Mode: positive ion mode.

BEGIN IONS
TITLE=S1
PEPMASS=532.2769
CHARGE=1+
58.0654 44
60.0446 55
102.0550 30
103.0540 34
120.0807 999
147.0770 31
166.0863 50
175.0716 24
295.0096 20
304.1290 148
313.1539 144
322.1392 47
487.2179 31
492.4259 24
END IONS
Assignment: Low-mass fragments fit 120.0807 C8H10N+, 60.0446 C2H6NO+. Often a marker: 120.0807 (phenylalanine immonium); isomers are possible. No confident formula. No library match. Retention 4.3 min.

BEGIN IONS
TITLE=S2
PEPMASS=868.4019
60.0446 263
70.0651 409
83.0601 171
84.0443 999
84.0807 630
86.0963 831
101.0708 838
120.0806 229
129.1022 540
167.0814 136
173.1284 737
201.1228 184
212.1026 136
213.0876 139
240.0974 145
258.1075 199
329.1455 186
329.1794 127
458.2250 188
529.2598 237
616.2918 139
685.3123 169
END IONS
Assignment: Low-mass fragments fit 173.1284 C8H17N2O2+, 167.0814 C8H11N2O2+, 129.1022 C6H13N2O+, 120.0806 C8H10N+, 101.0708 C4H9N2O+, 86.0963 C5H12N+, 84.0807 C5H10N+, 84.0443 C4H6NO+, 83.0601 C4H7N2+, 70.0651 C4H8N+, 60.0446 C2H6NO+. Often a marker: 120.0806 (phenylalanine immonium), 86.0963 (leucine or isoleucine immonium), 84.0807 (lysine or pipecolate immonium); isomers are possible. No confident formula. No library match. Retention 3.9 min.

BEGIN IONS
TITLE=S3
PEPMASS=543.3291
51.9236 49
70.0652 999 C4H8N+
84.0808 227 C5H10N+
91.0685 117
129.1020 186 C6H13N2O+
188.0703 104 C11H10NO2+
302.1494 691 C16H20N3O3+
354.4395 68
543.3285 202 precursor
END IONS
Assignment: Likely formula C28H42N6O5 ([M+H]+, ion C28H43N6O5+). Confidence 0.72. Retention 3.8 min.
Structure candidates for C28H42N6O5 [M+H]+, most likely first: 6% CC(C)CC(NC(=O)C(N)CCCCN)C(=O)N1CCCC1C(=O)NC(Cc1c[nH]c2ccccc12)C(=O)O (in silico) | 5% CCC(C)C(NC(=O)C(N)CCCCN)C(=O)N1CCCC1C(=O)NC(Cc1c[nH]c2ccccc12)C(=O)O (in silico) | 3% CC(C)CC(N)C(=O)NC(CCCCN)C(=O)N1CCCC1C(=O)NC(Cc1c[nH]c2ccccc12)C(=O)O (in silico) | 3% CCC(C)C(N)C(=O)NC(CCCCN)C(=O)N1CCCC1C(=O)NC(Cc1c[nH]c2ccccc12)C(=O)O (in silico) | 83% none of these

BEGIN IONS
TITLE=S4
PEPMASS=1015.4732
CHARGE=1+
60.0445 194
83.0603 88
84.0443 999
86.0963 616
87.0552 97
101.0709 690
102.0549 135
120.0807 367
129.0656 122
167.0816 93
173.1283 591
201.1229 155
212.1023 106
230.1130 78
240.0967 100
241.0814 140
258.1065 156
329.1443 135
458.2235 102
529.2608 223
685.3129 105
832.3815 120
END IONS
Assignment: Low-mass fragments fit 173.1283 C8H17N2O2+, 167.0816 C8H11N2O2+, 129.0656 C5H9N2O2+, 120.0807 C8H10N+, 102.0549 C4H8NO2+, 101.0709 C4H9N2O+, 87.0552 C3H7N2O+, 86.0963 C5H12N+, 84.0443 C4H6NO+, 83.0603 C4H7N2+, 60.0445 C2H6NO+. Often a marker: 120.0807 (phenylalanine immonium), 86.0963 (leucine or isoleucine immonium), 84.0443 (glutamate or glutamine fragment); isomers are possible. No confident formula. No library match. Retention 4.5 min.

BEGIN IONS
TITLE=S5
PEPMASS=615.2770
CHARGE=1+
60.0445 42 C2H6NO+
70.0651 31
84.0443 75 C4H6NO+
120.0807 999 C8H10N+
130.0499 115 C5H8NO3+
147.0763 191 C5H11N2O3+
157.0607 26
207.1125 23
294.1443 183 C14H20N3O4+
304.1284 80 C15H18N3O4+
322.1389 98 C15H20N3O5+
441.2150 54
469.2083 29
END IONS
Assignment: Likely formula C29H38N6O9 ([M+H]+, ion C29H39N6O9+). Confidence 0.76. Retention 4.1 min.
Structure candidates for C29H38N6O9 [M+H]+, most likely first: 11% NC(=O)CCC(NC(=O)C(CO)NC(=O)C(CO)NC(=O)C(N)Cc1ccccc1)C(=O)NC(Cc1ccccc1)C(=O)O (in silico) | 89% none of these

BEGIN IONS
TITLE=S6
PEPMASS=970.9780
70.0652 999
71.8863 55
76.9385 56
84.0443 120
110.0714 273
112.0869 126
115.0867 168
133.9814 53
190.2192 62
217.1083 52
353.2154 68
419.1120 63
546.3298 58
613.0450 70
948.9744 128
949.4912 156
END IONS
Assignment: Low-mass fragments fit 115.0867 C5H11N2O+, 112.0869 C5H10N3+, 110.0714 C5H8N3+, 84.0443 C4H6NO+, 70.0652 C4H8N+. Often a marker: 110.0714 (histidine immonium), 70.0652 (proline immonium); isomers are possible. No confident formula. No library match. Retention 3.8 min.

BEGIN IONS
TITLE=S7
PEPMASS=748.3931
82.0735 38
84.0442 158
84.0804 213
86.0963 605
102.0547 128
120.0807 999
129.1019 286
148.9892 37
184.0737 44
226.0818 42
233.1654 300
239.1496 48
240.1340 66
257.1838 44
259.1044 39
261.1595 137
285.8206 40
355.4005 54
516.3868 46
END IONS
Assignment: Low-mass fragments fit 129.1019 C6H13N2O+, 120.0807 C8H10N+, 102.0547 C4H8NO2+, 86.0963 C5H12N+, 84.0804 C5H10N+, 84.0442 C4H6NO+. Often a marker: 120.0807 (phenylalanine immonium), 84.0804 (lysine or pipecolate immonium), 84.0442 (glutamate or glutamine fragment); isomers are possible. No confident formula. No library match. Retention 4.5 min.

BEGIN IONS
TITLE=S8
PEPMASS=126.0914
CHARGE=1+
56.9650 26
70.0650 44 C4H8N+
80.0493 34 C5H6N+
84.0805 30 C5H10N+
84.9596 161
87.0019 17
90.9128 18
98.0600 395 C5H8NO+
108.0443 71
118.0616 20
126.0913 999 precursor
END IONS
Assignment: Ion formula probably C7H12NO+. Possibly formed in the source. Confidence 0.90. Retention 3.0 min.

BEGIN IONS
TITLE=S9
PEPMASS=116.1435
57.0700 15
70.0651 86
72.0444 174
72.0808 22 C4H10N+
74.0964 453 C4H12N+
91.0612 11
98.0965 22
116.1433 999 precursor
END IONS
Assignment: Likely formula C7H17N ([M+H]+, ion C7H18N+). Class: Organonitrogen compounds. Confidence 0.84. Retention 3.5 min.

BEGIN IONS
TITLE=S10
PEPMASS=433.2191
57.0701 137 C4H9+
70.0652 440 C4H8N+
71.0855 219 C5H11+
84.0442 210 C4H6NO+
85.1010 155 C6H13+
112.0869 129 C5H10N3+
115.0869 95 C5H11N2O+
120.0808 216 C8H10N+
149.0234 122 C8H5O3+
166.0868 80 C9H12NO2+
181.0967 63 C9H13N2O2+
203.1781 63
209.0922 72 C10H13N2O3+
280.7206 58
286.1499 323 C11H20N5O4+
433.2183 999 precursor
END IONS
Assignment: Likely formula C20H28N6O5 ([M+H]+, ion C20H29N6O5+). Class: Polypeptides. Confidence 0.83. Retention 3.6 min.
Structure candidates for C20H28N6O5 [M+H]+, most likely first: 13% N=C(N)NCCCC(NC(=O)C1CCC(=O)N1)C(=O)NC(Cc1ccccc1)C(=O)O (in silico) | 87% none of these

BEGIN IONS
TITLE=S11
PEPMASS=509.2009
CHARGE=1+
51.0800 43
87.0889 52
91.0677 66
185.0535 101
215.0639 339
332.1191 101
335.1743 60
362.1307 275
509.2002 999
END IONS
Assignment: Ion formula C24H30N4NaO7+; adduct and structure open. Another ion of the same compound would help confirm this. Retention 4.3 min.

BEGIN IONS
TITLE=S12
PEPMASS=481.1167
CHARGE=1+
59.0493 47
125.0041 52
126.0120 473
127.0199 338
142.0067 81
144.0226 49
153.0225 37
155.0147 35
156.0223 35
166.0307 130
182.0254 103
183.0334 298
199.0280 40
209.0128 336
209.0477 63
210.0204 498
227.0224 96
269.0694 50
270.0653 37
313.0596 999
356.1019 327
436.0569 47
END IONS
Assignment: Likely iron adduct ion: FeC18H32NO8Cl+. Confidence 0.67. Retention 3.4 min.

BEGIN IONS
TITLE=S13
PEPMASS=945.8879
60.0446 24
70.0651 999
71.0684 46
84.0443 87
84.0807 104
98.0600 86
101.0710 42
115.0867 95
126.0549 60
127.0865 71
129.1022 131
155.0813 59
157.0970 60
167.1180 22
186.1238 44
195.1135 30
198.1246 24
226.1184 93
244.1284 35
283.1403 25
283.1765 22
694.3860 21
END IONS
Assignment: Low-mass fragments fit 157.0970 C7H13N2O2+, 155.0813 C7H11N2O2+, 129.1022 C6H13N2O+, 127.0865 C6H11N2O+, 126.0549 C6H8NO2+, 115.0867 C5H11N2O+, 98.0600 C5H8NO+, 84.0807 C5H10N+, 84.0443 C4H6NO+, 70.0651 C4H8N+. Often a marker: 70.0651 (proline immonium); isomers are possible. No confident formula. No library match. Retention 3.3 min.

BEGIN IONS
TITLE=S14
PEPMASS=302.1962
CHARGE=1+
57.0700 33
62.0601 74 C2H8NO+
81.0698 177 C6H9+
84.0806 83 C5H10N+
91.0677 58
102.0913 999 C5H12NO+
120.9421 24
123.1167 258 C9H15+
128.1070 50 C7H14NO+
149.1927 28
182.0196 25
224.8977 35
302.1957 603 precursor
END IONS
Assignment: [M+H]+ of C15H27NO5; best candidate, uncertain: CC1(C)CC(OC(=O)CCC(=O)O)CC(C)(C)N1CCO. Confidence 0.64. Retention 3.1 min.
Structure candidates for C15H27NO5 [M+H]+, most likely first: 64% CC1(C)CC(OC(=O)CCC(=O)O)CC(C)(C)N1CCO | 5% CC1(C)CC(O)CC(C)(C)N1CCOC(=O)CCC(=O)O | 4% CCON1C(C)(C)CC(OC(=O)CCC(=O)O)CC1(C)C | 3% CC(O)N1C(C)(C)CC(OC(=O)CCC(=O)O)CC1(C)C | 24% none of these

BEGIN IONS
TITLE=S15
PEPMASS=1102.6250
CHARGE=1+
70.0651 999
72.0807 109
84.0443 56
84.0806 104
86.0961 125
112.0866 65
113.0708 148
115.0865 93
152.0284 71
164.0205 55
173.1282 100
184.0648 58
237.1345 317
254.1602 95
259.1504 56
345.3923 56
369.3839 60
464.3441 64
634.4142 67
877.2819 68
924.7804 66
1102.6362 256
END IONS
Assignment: Low-mass fragments fit 173.1282 C8H17N2O2+, 115.0865 C5H11N2O+, 113.0708 C5H9N2O+, 112.0866 C5H10N3+, 86.0961 C5H12N+, 84.0806 C5H10N+, 84.0443 C4H6NO+, 72.0807 C4H10N+, 70.0651 C4H8N+. Often a marker: 70.0651 (proline immonium); isomers are possible. No confident formula. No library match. Retention 4.6 min.

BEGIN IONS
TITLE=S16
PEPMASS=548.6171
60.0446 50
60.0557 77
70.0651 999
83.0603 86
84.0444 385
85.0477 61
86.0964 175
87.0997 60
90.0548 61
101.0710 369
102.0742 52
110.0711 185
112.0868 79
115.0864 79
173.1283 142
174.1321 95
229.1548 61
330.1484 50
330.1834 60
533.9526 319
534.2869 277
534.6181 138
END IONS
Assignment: Low-mass fragments fit 173.1283 C8H17N2O2+, 115.0864 C5H11N2O+, 112.0868 C5H10N3+, 110.0711 C5H8N3+, 101.0710 C4H9N2O+, 90.0548 C3H8NO2+, 86.0964 C5H12N+, 84.0444 C4H6NO+, 83.0603 C4H7N2+, 70.0651 C4H8N+, 60.0446 C2H6NO+. Often a marker: 110.0711 (histidine immonium), 86.0964 (leucine or isoleucine immonium), 84.0444 (glutamate or glutamine fragment); isomers are possible. No confident formula. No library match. Retention 3.1 min.

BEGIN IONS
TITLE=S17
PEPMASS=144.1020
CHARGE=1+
55.0544 45 C4H7+
57.0701 45 C4H9+
58.0653 41 C3H8N+
69.0334 166 C4H5O+
69.0698 62 C5H9+
70.0651 114 C4H8N+
81.0699 94 C6H9+
84.9596 999
86.0961 55 C5H12N+
88.0392 211 C3H6NO2+
98.0599 201 C5H8NO+
98.0962 305 C6H12N+
102.9700 133
116.1070 77 C6H14NO+
116.9717 95
117.9795 65
126.0912 951 C7H12NO+
144.1020 302 precursor
END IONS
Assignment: Ion formula C7H14NO2+; adduct and structure open. Confidence 1.00. Retention 2.6 min.

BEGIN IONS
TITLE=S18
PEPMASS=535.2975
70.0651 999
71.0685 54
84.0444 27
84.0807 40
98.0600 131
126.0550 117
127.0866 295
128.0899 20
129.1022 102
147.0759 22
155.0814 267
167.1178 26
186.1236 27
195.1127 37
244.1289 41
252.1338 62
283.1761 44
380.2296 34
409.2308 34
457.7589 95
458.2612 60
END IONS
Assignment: Low-mass fragments fit 155.0814 C7H11N2O2+, 129.1022 C6H13N2O+, 127.0866 C6H11N2O+, 126.0550 C6H8NO2+, 98.0600 C5H8NO+, 70.0651 C4H8N+. Often a marker: 70.0651 (proline immonium); isomers are possible. Formula candidates: C23H43N4O10+ (91% of fragment height). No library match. Retention 3.1 min.

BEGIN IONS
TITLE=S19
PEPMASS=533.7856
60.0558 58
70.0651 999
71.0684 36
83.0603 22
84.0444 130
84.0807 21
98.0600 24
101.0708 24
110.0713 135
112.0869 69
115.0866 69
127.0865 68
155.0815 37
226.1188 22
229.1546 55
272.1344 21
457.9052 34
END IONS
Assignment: Low-mass fragments fit 127.0865 C6H11N2O+, 115.0866 C5H11N2O+, 112.0869 C5H10N3+, 110.0713 C5H8N3+, 84.0444 C4H6NO+, 70.0651 C4H8N+. Often a marker: 70.0651 (proline immonium); isomers are possible. No confident formula. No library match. Retention 3.1 min.

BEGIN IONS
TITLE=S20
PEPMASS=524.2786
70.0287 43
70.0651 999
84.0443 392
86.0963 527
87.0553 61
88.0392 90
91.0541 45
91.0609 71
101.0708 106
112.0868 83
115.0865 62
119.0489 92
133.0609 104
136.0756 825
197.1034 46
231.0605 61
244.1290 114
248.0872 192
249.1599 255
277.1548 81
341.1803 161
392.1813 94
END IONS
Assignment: Low-mass fragments fit 136.0756 C8H10NO+, 115.0865 C5H11N2O+, 112.0868 C5H10N3+, 101.0708 C4H9N2O+, 88.0392 C3H6NO2+, 87.0553 C3H7N2O+, 86.0963 C5H12N+, 84.0443 C4H6NO+, 70.0651 C4H8N+. Often a marker: 136.0756 (tyrosine immonium), 86.0963 (leucine or isoleucine immonium), 84.0443 (glutamate or glutamine fragment); isomers are possible. Formula candidates: C26H42N3O6S+ (94% of fragment height). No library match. Retention 3.0 min.

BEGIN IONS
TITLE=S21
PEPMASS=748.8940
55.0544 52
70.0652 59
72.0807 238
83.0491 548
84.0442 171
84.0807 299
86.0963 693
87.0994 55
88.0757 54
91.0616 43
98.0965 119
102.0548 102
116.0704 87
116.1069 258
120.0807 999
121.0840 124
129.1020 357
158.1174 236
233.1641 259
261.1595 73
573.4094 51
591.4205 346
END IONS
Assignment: Low-mass fragments fit 158.1174 C8H16NO2+, 129.1020 C6H13N2O+, 120.0807 C8H10N+, 116.1069 C6H14NO+, 116.0704 C5H10NO2+, 102.0548 C4H8NO2+, 98.0965 C6H12N+, 88.0757 C4H10NO+, 86.0963 C5H12N+, 84.0807 C5H10N+, 84.0442 C4H6NO+, 83.0491 C5H7O+, 72.0807 C4H10N+, 70.0652 C4H8N+, 55.0544 C4H7+. Often a marker: 120.0807 (phenylalanine immonium), 86.0963 (leucine or isoleucine immonium), 84.0807 (lysine or pipecolate immonium); isomers are possible. No confident formula. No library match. Retention 4.5 min.

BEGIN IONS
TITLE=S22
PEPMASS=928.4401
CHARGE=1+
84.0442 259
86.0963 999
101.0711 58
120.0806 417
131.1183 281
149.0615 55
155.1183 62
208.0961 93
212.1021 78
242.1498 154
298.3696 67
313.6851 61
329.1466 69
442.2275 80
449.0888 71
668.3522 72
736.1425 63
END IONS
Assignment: Low-mass fragments fit 155.1183 C8H15N2O+, 131.1183 C6H15N2O+, 120.0806 C8H10N+, 101.0711 C4H9N2O+, 86.0963 C5H12N+, 84.0442 C4H6NO+. Often a marker: 120.0806 (phenylalanine immonium), 86.0963 (leucine or isoleucine immonium), 84.0442 (glutamate or glutamine fragment); isomers are possible. No confident formula. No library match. Retention 4.5 min.

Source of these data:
Organism: Homo sapiens
MS platform: Q Exactive
Treatment: before Trikafta
Clinical group: cystic fibrosis
Study: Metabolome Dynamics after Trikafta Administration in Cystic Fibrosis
Keywords: Cystic fibrosis, TRIKAFTA
